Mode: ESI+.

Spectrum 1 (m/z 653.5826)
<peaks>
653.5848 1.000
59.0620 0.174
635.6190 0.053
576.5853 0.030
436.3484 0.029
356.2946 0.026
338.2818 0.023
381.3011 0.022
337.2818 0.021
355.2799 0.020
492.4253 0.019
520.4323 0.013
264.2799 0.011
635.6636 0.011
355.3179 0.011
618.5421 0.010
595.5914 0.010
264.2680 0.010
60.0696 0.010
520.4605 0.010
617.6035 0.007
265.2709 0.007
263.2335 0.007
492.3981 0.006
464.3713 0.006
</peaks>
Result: Ion formula C39H77N2O5+; adduct and structure open. Another ion of the same compound would help confirm this. It comes off at 8.0 min.

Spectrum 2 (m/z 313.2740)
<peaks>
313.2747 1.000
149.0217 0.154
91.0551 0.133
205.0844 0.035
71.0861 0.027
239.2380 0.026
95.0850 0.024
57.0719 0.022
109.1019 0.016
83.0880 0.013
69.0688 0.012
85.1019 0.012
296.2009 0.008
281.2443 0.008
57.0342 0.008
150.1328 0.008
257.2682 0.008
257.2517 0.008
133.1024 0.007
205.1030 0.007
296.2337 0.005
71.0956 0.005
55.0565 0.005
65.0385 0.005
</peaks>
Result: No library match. No formula scored well. Small ions: 109.1019 C8H13+, 95.0850 C7H11+, 91.0551 C7H7+, 85.1019 C6H13+, 71.0861 C5H11+, 57.0342 C3H5O+. Often a marker: 91.0551 (benzyl or tropylium); isomers are possible. It comes off at 8.0 min.

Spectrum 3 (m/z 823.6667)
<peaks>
823.6646 1.000 "C46H93N2NaO6P+ precursor"
764.5922 0.224 "C43H84NNaO6P+ (C3H9N lost)"
640.5998 0.113
</peaks>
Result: [M+Na]+ of SM 41:1;O2, C46H93N2O6P. It comes off at 8.1 min.

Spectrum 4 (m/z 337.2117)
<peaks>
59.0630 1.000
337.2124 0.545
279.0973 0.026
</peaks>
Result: Ion formula probably C18H29N2O4+. Some main peaks are unassigned, so the spectrum may be mixed. It comes off at 8.1 min.

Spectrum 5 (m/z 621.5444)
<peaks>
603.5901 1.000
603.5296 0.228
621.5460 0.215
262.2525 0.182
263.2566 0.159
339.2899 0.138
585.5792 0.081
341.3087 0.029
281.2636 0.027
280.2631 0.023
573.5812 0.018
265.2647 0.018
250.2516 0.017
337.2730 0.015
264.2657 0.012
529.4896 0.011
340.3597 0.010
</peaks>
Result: Ion formula probably C39H73O5+. Some main peaks are unassigned, so the spectrum may be mixed. It comes off at 8.1 min.

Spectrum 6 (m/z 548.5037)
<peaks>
475.4142 1.000 "C31H55O3+ (C4H11N lost)"
548.5037 0.881 "C35H66NO3+ precursor"
419.3521 0.768 "C27H47O3+"
149.0593 0.335 "C9H9O2+"
167.0708 0.204 "C9H11O3+"
531.4789 0.139 "C35H63O3+ (NH3 lost)"
107.0491 0.132 "C7H7O+"
163.1112 0.046 "C11H15O+"
205.1218 0.033
219.1746 0.030
</peaks>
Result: Likely Irganox 1076, CCCCCCCCCCCCCCCCCCOC(=O)CCc1cc(C(C)(C)C)c(O)c(C(C)(C)C)c1 or a close isomer (C35H62O3, [M+NH4]+). Likely class: Fatty Acyls. It comes off at 8.1 min.
Candidates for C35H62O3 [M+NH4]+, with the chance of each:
  Irganox 1076, CCCCCCCCCCCCCCCCCCOC(=O)CCc1cc(C(C)(C)C)c(O)c(C(C)(C)C)c1 77%
  octadecyl 3-(2,3-ditert-butyl-4-hydroxyphenyl)propanoate, CCCCCCCCCCCCCCCCCCOC(=O)CCc1ccc(O)c(C(C)(C)C)c1C(C)(C)C 3%
  none of these 20%

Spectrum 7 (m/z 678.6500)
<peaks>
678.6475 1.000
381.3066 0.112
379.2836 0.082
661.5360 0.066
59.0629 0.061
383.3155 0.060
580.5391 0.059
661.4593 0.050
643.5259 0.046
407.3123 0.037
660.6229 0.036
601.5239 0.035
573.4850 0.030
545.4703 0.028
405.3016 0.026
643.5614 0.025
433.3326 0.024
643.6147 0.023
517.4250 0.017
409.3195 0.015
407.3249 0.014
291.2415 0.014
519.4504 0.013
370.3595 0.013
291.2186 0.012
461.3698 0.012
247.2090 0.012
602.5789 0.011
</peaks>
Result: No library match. No formula scored well. Losses from the precursor: H2O + NH3 to 643.6147. It comes off at 8.1 min.

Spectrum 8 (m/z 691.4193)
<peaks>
413.2664 1.000
691.4202 0.390 "C40H60NaO8+ precursor"
301.1413 0.302 "C16H22NaO4+"
</peaks>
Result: Ion formula probably C40H60NaO8+. This scan alone may not settle the call. It comes off at 8.1 min.

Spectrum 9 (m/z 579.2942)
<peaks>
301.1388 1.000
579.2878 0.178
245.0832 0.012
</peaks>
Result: Ion formula probably C32H44NaO8+. This scan alone may not settle the call. It comes off at 8.2 min.

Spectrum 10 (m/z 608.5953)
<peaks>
590.5843 1.000 "C39H76NO2+ (H2O lost)"
608.5984 0.250 "C39H78NO3+ precursor"
236.2366 0.240 "C16H30N+"
250.2521 0.080 "C17H32N+"
572.5778 0.072 "C39H74NO+ (2 H2O lost)"
254.2473 0.038
224.2369 0.023
560.5733 0.020
264.2718 0.019
606.6728 0.014
</peaks>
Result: Tentatively the lipid Cer 39:1;O2 (C39H77NO3, [M+H]+). It comes off at 8.2 min.

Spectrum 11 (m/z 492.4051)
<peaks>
102.1280 1.000
492.4045 0.550 "C30H54NO4+ precursor"
391.2844 0.120 "C24H39O4+"
294.2860 0.056
149.0214 0.046
167.0383 0.045
60.0861 0.019
</peaks>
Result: Ion formula probably C30H54NO4+. It comes off at 8.3 min.

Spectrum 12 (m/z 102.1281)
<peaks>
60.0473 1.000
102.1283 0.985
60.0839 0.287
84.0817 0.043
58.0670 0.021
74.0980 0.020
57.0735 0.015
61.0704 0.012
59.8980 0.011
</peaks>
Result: Ion formula probably C6H16N+. It comes off at 8.5 min.

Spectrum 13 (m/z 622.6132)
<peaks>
604.6031 1.000 "C40H78NO2+ (H2O lost)"
622.6135 0.282 "C40H80NO3+ precursor"
236.2376 0.246 "C16H30N+"
264.2685 0.235 "C18H34N+"
586.5929 0.127 "C40H76NO+ (2 H2O lost)"
282.2788 0.041 "C18H36NO+"
254.2476 0.040 "C16H32NO+"
574.5925 0.031
250.2527 0.027
252.2691 0.022
224.2368 0.019
368.3888 0.010
</peaks>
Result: Tentatively the lipid Cer 40:1;O2 (C40H79NO3, [M+H]+). It comes off at 8.5 min.

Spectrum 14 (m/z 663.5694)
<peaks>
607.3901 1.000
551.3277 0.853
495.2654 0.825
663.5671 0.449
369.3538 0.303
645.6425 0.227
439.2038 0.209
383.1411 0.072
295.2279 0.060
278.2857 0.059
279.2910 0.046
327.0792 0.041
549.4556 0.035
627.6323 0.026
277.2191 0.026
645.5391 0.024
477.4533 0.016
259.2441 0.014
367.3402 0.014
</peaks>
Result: Ion formula C45H75O3+; adduct and structure open. This scan alone may not settle the call. It comes off at 8.5 min.

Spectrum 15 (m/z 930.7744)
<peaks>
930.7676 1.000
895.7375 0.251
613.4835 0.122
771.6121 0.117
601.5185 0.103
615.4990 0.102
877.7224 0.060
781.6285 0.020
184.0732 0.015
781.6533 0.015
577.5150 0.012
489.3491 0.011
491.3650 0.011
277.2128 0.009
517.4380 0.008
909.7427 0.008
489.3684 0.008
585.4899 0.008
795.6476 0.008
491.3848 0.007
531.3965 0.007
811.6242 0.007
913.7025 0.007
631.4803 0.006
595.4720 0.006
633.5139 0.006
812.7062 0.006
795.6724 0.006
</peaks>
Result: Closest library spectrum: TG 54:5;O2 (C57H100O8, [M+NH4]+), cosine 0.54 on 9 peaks; too weak to name it. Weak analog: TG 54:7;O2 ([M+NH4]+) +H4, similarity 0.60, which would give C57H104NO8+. No formula scored well. Losses from the precursor: H2O + NH3 to 895.7375. It comes off at 8.5 min.

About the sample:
Sample: method: reversed-phase LC-MS positive mode QTOF; run type: pooled QC
Title: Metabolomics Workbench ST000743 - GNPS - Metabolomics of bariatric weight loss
